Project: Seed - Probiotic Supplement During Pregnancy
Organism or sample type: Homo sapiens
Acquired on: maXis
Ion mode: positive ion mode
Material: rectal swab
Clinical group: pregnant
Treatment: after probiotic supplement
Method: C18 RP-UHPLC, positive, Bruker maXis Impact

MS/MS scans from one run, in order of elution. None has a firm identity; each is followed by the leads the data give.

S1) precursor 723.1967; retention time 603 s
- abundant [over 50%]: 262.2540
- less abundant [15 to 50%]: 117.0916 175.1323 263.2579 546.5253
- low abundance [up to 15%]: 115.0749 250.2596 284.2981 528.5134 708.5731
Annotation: Unassigned.

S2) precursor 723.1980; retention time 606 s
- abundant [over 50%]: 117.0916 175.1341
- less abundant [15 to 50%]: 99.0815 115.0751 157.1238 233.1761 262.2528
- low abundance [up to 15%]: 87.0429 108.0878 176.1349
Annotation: By mass alone: 87.0429 C4H7O2+.

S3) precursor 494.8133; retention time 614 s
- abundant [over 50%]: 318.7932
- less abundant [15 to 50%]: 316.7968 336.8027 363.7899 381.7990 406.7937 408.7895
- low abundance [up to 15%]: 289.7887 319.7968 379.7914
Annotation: Reads as inorganic or metal-containing ion. Confidence 0.80.

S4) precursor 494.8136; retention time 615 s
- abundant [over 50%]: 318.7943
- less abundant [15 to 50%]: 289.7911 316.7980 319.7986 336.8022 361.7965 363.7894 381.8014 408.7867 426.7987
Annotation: Reads as inorganic or metal-containing ion. Confidence 0.80.

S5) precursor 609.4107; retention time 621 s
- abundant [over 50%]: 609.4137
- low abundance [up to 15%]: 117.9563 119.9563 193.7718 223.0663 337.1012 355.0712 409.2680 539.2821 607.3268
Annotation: Reads as siloxane background ion. A better scan would help confirm this. Confidence 0.93.

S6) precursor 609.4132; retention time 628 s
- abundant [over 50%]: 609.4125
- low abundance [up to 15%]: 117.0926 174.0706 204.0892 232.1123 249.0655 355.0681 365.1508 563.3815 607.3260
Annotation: Reads as siloxane background ion. A better scan would help confirm this. Confidence 0.93.

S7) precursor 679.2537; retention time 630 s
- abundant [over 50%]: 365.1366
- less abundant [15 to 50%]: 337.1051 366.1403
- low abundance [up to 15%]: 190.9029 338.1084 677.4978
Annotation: Formula candidates: C40H39O10+ (score 0.16, explains 85%); C38H40NaO10+ (score 0.13, explains 85%).

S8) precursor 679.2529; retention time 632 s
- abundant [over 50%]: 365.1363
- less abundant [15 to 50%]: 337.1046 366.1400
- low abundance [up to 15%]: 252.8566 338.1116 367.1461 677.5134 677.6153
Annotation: Formula candidates: C40H39O10+ (score 0.21, explains 81%).

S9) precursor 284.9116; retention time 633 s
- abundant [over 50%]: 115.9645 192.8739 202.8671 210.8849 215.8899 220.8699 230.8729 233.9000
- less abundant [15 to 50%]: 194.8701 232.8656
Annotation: Reads as inorganic or metal-containing ion. Confidence 0.80.

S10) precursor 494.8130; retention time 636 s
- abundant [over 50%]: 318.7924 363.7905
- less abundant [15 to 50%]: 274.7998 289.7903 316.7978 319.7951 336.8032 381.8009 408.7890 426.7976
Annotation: Reads as inorganic or metal-containing ion. Confidence 0.80.

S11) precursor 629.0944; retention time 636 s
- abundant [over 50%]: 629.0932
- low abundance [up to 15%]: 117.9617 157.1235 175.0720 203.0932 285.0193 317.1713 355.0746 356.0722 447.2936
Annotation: Reads as siloxane background ion. A better scan would help confirm this. Confidence 0.93.

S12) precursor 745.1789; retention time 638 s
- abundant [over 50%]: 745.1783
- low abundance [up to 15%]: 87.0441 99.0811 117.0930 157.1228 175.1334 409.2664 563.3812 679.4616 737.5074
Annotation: By mass alone: 117.0930 C6H13O2+, 87.0441 C4H7O2+.

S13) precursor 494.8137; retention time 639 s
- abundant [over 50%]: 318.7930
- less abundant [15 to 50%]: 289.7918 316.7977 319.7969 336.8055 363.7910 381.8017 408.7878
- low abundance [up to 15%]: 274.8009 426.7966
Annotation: Reads as inorganic or metal-containing ion. Confidence 0.80.

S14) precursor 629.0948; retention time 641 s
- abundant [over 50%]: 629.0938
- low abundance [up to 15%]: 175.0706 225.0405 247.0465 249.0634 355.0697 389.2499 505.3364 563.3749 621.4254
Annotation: Reads as siloxane background ion. A better scan would help confirm this. Confidence 0.93.

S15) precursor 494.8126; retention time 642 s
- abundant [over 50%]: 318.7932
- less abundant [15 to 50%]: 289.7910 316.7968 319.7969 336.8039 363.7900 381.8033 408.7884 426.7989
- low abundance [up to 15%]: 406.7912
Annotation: Reads as inorganic or metal-containing ion. Confidence 0.80.

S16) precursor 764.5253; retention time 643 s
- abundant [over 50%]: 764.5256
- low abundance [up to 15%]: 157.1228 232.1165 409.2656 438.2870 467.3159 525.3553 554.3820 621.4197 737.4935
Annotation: Best ion formula, uncertain: C43H75NO8P+. A better scan would help confirm this. Confidence 0.72.

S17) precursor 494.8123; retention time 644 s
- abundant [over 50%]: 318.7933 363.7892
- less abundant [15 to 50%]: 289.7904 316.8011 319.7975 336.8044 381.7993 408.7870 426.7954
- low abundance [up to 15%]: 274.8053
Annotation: Reads as inorganic or metal-containing ion. Confidence 0.80.

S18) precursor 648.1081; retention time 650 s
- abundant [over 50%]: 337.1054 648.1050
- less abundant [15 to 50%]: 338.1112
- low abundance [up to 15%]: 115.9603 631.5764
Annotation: Formula candidates: C23H31NNaO15S2+ (score 0.16, explains 86%).

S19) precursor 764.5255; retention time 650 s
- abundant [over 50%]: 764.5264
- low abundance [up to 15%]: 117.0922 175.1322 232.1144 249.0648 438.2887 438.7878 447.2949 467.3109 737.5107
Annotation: Losses from the precursor: HCN to 737.5107. Best ion formula, uncertain: C43H75NO8P+.

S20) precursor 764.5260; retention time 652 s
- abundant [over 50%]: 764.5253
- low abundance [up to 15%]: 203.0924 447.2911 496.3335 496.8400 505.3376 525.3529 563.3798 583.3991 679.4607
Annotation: Best ion formula, uncertain: C43H75NO8P+.

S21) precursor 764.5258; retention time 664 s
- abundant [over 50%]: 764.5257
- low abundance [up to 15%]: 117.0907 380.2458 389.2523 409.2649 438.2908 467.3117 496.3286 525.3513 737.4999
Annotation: Best ion formula, uncertain: C43H75NO8P+.

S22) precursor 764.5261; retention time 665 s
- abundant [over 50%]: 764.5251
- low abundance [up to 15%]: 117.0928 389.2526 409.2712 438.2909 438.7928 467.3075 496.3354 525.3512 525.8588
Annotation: Best ion formula, uncertain: C43H75NO8P+.

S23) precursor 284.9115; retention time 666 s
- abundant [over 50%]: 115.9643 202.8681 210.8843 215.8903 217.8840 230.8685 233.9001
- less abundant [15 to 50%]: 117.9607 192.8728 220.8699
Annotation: Reads as inorganic or metal-containing ion. Confidence 0.80.

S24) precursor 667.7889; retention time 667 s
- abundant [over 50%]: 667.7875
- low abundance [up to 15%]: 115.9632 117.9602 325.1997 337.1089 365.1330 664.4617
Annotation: Reads as inorganic or metal-containing ion. A better scan would help confirm this. Confidence 0.73.

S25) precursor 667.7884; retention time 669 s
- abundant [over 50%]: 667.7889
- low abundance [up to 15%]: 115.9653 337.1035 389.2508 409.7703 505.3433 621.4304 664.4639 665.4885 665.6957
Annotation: Reads as inorganic or metal-containing ion. A better scan would help confirm this. Confidence 0.68.

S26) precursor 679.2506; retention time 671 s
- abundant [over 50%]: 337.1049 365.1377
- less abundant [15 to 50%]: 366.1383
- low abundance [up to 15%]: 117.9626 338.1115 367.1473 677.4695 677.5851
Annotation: Formula candidates: C38H40NaO10+ (score 0.12, explains 84%); C29H43O18+ (score 0.11, explains 84%); C40H39O10+ (score 0.09, explains 84%).

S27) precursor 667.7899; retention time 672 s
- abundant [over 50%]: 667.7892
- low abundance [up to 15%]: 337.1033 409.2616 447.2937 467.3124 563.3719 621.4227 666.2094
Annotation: Reads as inorganic or metal-containing ion. A better scan would help confirm this. Confidence 0.58.

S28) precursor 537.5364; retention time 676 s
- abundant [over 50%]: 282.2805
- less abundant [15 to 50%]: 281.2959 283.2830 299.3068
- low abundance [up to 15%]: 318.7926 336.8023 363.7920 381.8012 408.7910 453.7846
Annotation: [M+H]+ of C34H68N2O2; a weak lead is N-[2-(hexadecanoylamino)ethyl]hexadecanamide, CCCCCCCCCCCCCCCC(=O)NCCNC(=O)CCCCCCCCCCCCCCC or something close to it. Likely class: Fatty Acyls. Confidence 0.66.
Ranked candidates for C34H68N2O2 [M+H]+: N-[2-(hexadecanoylamino)ethyl]hexadecanamide, CCCCCCCCCCCCCCCC(=O)NCCNC(=O)CCCCCCCCCCCCCCC: 66%; not listed: 34%

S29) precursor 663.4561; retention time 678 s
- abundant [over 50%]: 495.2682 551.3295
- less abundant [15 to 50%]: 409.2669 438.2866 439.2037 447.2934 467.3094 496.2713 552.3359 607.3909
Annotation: Losses from the precursor: C4H8 to 607.3909. Tentatively Tris(2,4-di-tert-butylphenyl)phosphate, CC(C)(C)c1ccc(OP(=O)(Oc2ccc(C(C)(C)C)cc2C(C)(C)C)Oc2ccc(C(C)(C)C)cc2C(C)(C)C)c(C(C)(C)C)c1 (C42H63O4P, [M+H]+). Confidence 0.52.
Ranked candidates for C42H63O4P [M+H]+: Tris(2,4-di-tert-butylphenyl)phosphate, CC(C)(C)c1ccc(OP(=O)(Oc2ccc(C(C)(C)C)cc2C(C)(C)C)Oc2ccc(C(C)(C)C)cc2C(C)(C)C)c(C(C)(C)C)c1: 52%; tris(2,6-ditert-butylphenyl) phosphate, CC(C)(C)c1cccc(C(C)(C)C)c1OP(=O)(Oc1c(C(C)(C)C)cccc1C(C)(C)C)Oc1c(C(C)(C)C)cccc1C(C)(C)C: 4%; tris(3,5-ditert-butylphenyl) phosphate, CC(C)(C)c1cc(OP(=O)(Oc2cc(C(C)(C)C)cc(C(C)(C)C)c2)Oc2cc(C(C)(C)C)cc(C(C)(C)C)c2)cc(C(C)(C)C)c1: 3%; not listed: 41%

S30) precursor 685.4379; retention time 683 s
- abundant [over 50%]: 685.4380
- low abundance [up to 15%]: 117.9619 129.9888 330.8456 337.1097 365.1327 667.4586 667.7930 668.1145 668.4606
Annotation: Best ion formula, uncertain: C42H63NaO4P+. This ion alone may not settle the call.

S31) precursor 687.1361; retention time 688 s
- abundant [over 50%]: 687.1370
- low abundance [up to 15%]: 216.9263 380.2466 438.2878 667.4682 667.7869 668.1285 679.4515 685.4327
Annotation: Reads as inorganic or metal-containing ion. A better scan would help confirm this. Confidence 0.75.

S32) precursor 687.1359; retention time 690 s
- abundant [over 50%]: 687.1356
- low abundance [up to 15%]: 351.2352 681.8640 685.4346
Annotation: Reads as inorganic or metal-containing ion. A better scan would help confirm this. Confidence 0.72.

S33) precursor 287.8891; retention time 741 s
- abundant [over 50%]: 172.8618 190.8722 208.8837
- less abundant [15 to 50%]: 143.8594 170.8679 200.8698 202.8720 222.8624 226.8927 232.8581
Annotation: Reads as inorganic or metal-containing ion. Confidence 0.80.

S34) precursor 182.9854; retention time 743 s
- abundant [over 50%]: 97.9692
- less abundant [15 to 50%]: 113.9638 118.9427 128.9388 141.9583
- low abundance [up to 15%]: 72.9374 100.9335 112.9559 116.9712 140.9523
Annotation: Reads as inorganic or metal-containing ion. Confidence 0.80.

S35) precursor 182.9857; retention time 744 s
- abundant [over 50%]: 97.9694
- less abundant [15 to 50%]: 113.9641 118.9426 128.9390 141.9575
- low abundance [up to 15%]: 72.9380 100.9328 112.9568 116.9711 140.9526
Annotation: Reads as inorganic or metal-containing ion. Confidence 0.80.
